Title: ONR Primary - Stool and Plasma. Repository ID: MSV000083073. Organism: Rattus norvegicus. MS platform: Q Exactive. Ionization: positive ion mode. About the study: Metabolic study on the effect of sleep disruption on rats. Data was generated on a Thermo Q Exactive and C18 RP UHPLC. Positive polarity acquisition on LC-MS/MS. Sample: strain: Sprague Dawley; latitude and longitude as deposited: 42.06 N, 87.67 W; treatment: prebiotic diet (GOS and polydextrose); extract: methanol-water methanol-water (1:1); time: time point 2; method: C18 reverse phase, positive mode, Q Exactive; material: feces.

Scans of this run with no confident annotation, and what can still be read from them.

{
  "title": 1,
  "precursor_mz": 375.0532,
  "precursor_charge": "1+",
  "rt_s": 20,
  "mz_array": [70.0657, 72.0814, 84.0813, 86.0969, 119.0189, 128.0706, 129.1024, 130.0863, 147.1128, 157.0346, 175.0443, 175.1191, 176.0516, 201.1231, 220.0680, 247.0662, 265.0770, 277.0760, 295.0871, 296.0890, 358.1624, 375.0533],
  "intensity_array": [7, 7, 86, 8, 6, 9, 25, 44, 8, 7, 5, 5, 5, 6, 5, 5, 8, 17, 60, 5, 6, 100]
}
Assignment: Precursor loses HPO3 to 295.0871, H3PO4 to 277.0760. Low-mass fragments fit 147.1128 C6H15N2O2+, 130.0863 C6H12NO2+, 129.1024 C6H13N2O+, 128.0706 C6H10NO2+, 86.0969 C5H12N+, 84.0813 C5H10N+, 72.0814 C4H10N+, 70.0657 C4H8N+. No formula scored well. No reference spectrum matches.

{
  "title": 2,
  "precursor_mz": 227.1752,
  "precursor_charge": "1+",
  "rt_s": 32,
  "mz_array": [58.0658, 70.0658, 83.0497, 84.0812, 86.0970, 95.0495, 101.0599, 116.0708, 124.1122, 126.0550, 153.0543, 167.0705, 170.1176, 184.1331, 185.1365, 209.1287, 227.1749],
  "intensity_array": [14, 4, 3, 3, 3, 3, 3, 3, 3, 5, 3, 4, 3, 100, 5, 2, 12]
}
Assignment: Ion formula probably C12H23N2O2+. Estimated probability 0.70.
Fragment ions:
- 227.1749 = C12H23N2O2+ precursor
- 184.1331 = C10H18NO2+
- 126.0550 = C6H8NO2+
- 58.0658 = C3H8N+

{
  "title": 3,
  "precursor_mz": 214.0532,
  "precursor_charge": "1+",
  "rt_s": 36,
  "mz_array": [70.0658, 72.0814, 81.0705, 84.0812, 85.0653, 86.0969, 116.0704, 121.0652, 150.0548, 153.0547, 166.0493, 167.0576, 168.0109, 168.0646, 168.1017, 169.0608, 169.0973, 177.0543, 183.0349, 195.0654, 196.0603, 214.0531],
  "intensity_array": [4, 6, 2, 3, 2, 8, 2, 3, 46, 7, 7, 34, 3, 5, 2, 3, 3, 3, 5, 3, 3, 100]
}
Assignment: Precursor loses CH4S to 166.0493. Tentative formulas, best first: C9H12NO3S+, score 0.88. Top candidate: [M+H]+ of C9H11NO3S. Under C9H12NO3S+: fragments: 168.0109 C7H6NO2S+, 166.0493 C8H8NO3+, 153.0547 C8H9O3+, 150.0548 C8H8NO2+, 121.0652 C8H9O+, 116.0704 C5H10NO2+, 85.0653 C5H9O+, 84.0812 C5H10N+, 81.0705 C6H9+, 70.0658 C4H8N+. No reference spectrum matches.
